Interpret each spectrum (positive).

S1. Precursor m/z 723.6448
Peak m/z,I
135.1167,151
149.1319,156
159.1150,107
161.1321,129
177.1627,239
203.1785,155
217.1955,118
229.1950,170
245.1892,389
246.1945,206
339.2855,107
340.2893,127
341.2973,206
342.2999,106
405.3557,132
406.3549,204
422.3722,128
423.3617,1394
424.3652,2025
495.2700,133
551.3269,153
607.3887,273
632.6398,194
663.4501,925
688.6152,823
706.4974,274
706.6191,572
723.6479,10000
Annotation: Losses from the precursor: NH3 to 706.6191. Small ions: 161.1321 C12H17+, 149.1319 C11H17+, 135.1167 C10H15+. Observed at 8.9 min.

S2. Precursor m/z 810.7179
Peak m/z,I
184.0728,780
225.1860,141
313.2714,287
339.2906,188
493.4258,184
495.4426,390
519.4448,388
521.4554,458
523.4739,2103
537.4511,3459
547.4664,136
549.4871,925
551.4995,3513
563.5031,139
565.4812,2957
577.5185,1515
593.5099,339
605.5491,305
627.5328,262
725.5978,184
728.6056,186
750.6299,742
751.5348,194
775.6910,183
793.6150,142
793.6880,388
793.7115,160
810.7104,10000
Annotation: Losses from the precursor: NH3 to 793.6880. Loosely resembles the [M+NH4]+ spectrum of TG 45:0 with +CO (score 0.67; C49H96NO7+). Observed at 9.1 min.

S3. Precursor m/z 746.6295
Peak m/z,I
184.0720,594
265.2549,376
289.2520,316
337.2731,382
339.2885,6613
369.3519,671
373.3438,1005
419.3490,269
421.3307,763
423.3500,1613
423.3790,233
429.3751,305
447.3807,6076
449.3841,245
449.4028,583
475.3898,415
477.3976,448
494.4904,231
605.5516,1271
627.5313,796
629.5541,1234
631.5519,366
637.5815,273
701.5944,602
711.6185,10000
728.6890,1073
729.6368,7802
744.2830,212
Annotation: Peaks explained: 447.3807 C29H51O3+, 339.2885 C21H39O3+. Tentative composition C46H84NO6+. Observed at 9.0 min.

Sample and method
Organism: Homo sapiens
Study design: Lipidomics of HuH-7_Lok liver cell lines with stable overexpression or shRNA knockdown of NAFLD-associated genes such as PNPLA3, GCKR, PPP1R3B and TM6SF2. All cells were loaded with oleate-BSA before collection. The design compares modified lines with vector or non-targeting controls.
This injection: material: HuH-7_Lok liver cell line cells; genotype: vector control; medium: delipidated serum DMEM; strain: HuH-7_Lok; treatment: BSA-oleate; dose: 200 µM oleate for 24 h
Study: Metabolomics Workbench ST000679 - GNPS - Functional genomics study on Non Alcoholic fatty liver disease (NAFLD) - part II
